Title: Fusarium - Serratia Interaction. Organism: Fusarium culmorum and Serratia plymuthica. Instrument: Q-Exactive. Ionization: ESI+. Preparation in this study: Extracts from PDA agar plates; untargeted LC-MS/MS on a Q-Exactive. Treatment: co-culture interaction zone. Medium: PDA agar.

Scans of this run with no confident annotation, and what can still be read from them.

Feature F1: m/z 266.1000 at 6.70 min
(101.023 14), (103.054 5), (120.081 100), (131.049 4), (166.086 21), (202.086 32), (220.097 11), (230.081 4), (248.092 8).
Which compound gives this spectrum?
Tentative composition C11H17NNaO5+. This ion alone may not settle the call. (p = 0.79).
Peaks: m/z 101.023 C4H5O3+; m/z 103.054 C8H7+; m/z 120.081 C8H10N+; m/z 131.049 C9H7O+; m/z 166.086 C9H12NO2+

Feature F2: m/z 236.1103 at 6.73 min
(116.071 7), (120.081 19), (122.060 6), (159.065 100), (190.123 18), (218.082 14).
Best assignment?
Small ions: 120.081 C8H10N+. Possible markers: 120.081 (phenylalanine immonium).

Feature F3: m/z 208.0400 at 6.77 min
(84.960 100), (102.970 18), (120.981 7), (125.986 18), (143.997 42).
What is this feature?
Likely calcium adduct ion: CaC7H10N3O2+. (p = 0.80)

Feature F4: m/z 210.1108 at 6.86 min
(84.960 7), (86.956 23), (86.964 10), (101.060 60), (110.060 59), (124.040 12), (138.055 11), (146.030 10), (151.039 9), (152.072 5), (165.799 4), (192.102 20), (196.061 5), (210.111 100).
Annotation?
Ion C9H17NNaO3+, likely [M+Na]+ of C9H17NO3; structure open. This ion alone may not settle the call. (p = 0.81).
Peaks: m/z 101.060 C5H9O2+; m/z 110.060 C6H8NO+; m/z 210.111 C9H17NNaO3+ (precursor)

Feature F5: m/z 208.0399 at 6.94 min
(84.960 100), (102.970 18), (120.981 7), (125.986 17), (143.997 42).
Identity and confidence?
Likely calcium adduct ion: CaC7H10N3O2+. (p = 0.80)

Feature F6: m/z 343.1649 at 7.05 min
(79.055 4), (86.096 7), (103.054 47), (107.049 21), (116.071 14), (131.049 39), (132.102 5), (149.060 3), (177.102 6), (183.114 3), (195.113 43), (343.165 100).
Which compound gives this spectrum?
Ion C19H23N2O4+, likely [M+H]+ of C19H22N2O4; structure open. (p = 0.75).
Peaks: m/z 79.055 C6H7+; m/z 86.096 C5H12N+; m/z 103.054 C8H7+; m/z 107.049 C7H7O+; m/z 116.071 C5H10NO2+; m/z 131.049 C9H7O+; m/z 132.102 C6H14NO2+; m/z 149.060 C9H9O2+; m/z 177.102 C10H13N2O+; m/z 183.114 C9H15N2O2+; m/z 195.113 C10H15N2O2+; m/z 343.165 C19H23N2O4+ (precursor)

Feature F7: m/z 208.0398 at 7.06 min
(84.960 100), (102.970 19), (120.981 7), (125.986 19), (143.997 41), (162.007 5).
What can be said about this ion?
Likely calcium adduct ion: CaC7H10N3O2+. (p = 0.80)

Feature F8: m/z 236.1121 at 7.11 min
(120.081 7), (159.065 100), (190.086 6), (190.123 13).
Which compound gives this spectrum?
[M+NH4]+ of C9H14O6, probably triacetin, CC(=O)OCC(COC(C)=O)OC(C)=O. A better scan would help confirm this. (p = 0.72).
Possible structures for C9H14O6 [M+NH4]+ (probability): triacetin, CC(=O)OCC(COC(C)=O)OC(C)=O: 0.72; 1,1-diacetyloxypropan-2-yl acetate, CC(=O)OC(C)C(OC(C)=O)OC(C)=O: 0.03; other: 0.25
Peaks: m/z 159.065 C7H11O4+ loss of C2H7NO2

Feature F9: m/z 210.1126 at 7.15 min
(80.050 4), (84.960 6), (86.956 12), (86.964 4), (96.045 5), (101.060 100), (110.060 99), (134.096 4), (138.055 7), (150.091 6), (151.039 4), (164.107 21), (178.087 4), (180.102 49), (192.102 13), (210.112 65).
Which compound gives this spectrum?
Composition C11H16NO3+; not identified further. A better scan would help confirm this. (p = 0.96).
Peaks: m/z 80.050 C5H6N+; m/z 96.045 C5H6NO+; m/z 101.060 C5H9O2+; m/z 110.060 C6H8NO+; m/z 134.096 C9H12N+ loss of C2H4O3; m/z 138.055 C7H8NO2+ loss of C4H8O; m/z 150.091 C9H12NO+ loss of C2H4O2; m/z 151.039 C8H7O3+ loss of C3H9N; m/z 164.107 C10H14NO+ loss of CH2O2; m/z 178.087 C10H12NO2+ loss of CH4O; m/z 180.102 C10H14NO2+ loss of CH2O; m/z 192.102 C11H14NO2+ loss of H2O; m/z 210.112 C11H16NO3+ (precursor)

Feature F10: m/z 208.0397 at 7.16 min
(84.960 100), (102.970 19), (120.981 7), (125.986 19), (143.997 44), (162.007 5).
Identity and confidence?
Likely calcium adduct ion: CaC7H10N3O2+. (p = 0.80)

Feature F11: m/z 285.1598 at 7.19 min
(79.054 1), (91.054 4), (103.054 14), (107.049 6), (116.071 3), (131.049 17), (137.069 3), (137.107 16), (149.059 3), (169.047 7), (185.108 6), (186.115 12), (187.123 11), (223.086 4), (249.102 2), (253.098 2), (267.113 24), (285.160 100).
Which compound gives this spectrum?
Tentative composition C17H21N2O2+. A better scan would help confirm this. (p = 0.88).
Peaks: m/z 79.054 C6H7+; m/z 91.054 C7H7+; m/z 103.054 C8H7+; m/z 107.049 C7H7O+; m/z 116.071 C5H10NO2+; m/z 131.049 C9H7O+; m/z 137.107 C8H13N2+; m/z 149.059 C9H9O2+; m/z 185.108 C12H13N2+; m/z 186.115 C12H14N2+•; m/z 187.123 C12H15N2+ loss of C5H6O2; m/z 223.086 C14H11N2O+ loss of C3H10O; m/z 285.160 C17H21N2O2+ (precursor)

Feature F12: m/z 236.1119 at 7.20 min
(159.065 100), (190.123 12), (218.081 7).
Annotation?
[M+NH4]+ of C9H14O6; probably triacetin, CC(=O)OCC(COC(C)=O)OC(C)=O or a near isomer. (p = 0.75).
Possible structures for C9H14O6 [M+NH4]+ (probability): triacetin, CC(=O)OCC(COC(C)=O)OC(C)=O: 0.40; 1,1-diacetyloxypropan-2-yl acetate, CC(=O)OC(C)C(OC(C)=O)OC(C)=O: 0.04; other: 0.56
Peaks: m/z 159.065 C7H11O4+ loss of C2H7NO2

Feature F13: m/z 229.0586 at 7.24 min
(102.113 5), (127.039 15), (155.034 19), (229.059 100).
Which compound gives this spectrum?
Ion C10H10N2NaO3+, likely [M+Na]+ of C10H10N2O3; structure open. (p = 0.73).
Peaks: m/z 127.039 C6H7O3+; m/z 155.034 C8H6NNaO+•; m/z 229.059 C10H10N2NaO3+ (precursor)

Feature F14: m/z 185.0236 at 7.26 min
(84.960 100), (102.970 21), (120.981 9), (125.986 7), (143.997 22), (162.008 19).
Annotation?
Likely calcium adduct ion: CaC5H9N2O3+. (p = 0.93)

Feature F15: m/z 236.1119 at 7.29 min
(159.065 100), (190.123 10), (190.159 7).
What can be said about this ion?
Tentatively triacetin, CC(=O)OCC(COC(C)=O)OC(C)=O (C9H14O6, [M+NH4]+). A better scan would help confirm this. (p = 0.64).
Possible structures for C9H14O6 [M+NH4]+ (probability): triacetin, CC(=O)OCC(COC(C)=O)OC(C)=O: 0.64; 1,1-diacetyloxypropan-2-yl acetate, CC(=O)OC(C)C(OC(C)=O)OC(C)=O: 0.03; other: 0.33
Peaks: m/z 159.065 C7H11O4+ loss of C2H7NO2
